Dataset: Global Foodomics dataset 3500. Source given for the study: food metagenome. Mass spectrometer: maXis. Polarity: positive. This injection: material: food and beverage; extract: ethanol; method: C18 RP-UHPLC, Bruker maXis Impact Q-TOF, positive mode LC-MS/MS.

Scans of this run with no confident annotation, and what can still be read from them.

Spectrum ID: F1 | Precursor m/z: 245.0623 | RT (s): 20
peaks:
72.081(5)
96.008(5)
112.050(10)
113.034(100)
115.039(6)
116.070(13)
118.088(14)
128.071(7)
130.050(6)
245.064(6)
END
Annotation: By mass alone: 115.039 C5H7O3+.

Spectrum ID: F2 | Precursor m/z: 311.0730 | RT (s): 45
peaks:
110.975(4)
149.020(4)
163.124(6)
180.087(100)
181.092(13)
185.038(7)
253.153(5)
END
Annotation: Composition C12H16NaO8+; not identified further. This ion alone may not settle the call. Much of the strong signal is not assigned to this ion.

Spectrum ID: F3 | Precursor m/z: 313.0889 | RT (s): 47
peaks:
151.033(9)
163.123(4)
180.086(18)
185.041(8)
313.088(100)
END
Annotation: Best ion formula, uncertain: C14H17O8+. A better scan would help confirm this.

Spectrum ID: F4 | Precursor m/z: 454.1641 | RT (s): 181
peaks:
120.080(100) (C8H10N+)
121.084(10)
161.082(4)
235.107(5) (C12H15N2O3+)
249.123(8) (C13H17N2O3+)
277.118(9) (C14H17N2O4+)
284.080(11) (C12H16N2O4S+•)
351.143(6)
364.149(4)
413.124(6)
END
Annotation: Likely formula C20H27N3O7S ([M+H]+, ion C20H28N3O7S+). Class: Carboxylic acids and derivatives.
Ranked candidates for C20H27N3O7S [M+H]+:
- C=CC[S+]([O-])CC(NC(=O)C(Cc1ccccc1)NC(=O)CCC(N)C(=O)O)C(=O)O (in silico) 0.16
- not listed 0.84

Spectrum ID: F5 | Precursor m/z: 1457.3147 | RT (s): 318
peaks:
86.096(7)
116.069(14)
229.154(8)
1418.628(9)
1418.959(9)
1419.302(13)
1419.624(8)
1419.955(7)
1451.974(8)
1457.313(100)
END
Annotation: By mass alone: 116.069 C5H10NO2+, 86.096 C5H12N+. Often a marker: 86.096 (leucine or isoleucine immonium); isomers are possible.

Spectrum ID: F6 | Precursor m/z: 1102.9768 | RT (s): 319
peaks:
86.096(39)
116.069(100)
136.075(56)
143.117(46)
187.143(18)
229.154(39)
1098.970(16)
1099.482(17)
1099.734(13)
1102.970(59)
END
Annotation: By mass alone: 116.069 C5H10NO2+, 86.096 C5H12N+. Often a marker: 86.096 (leucine or isoleucine immonium); isomers are possible.
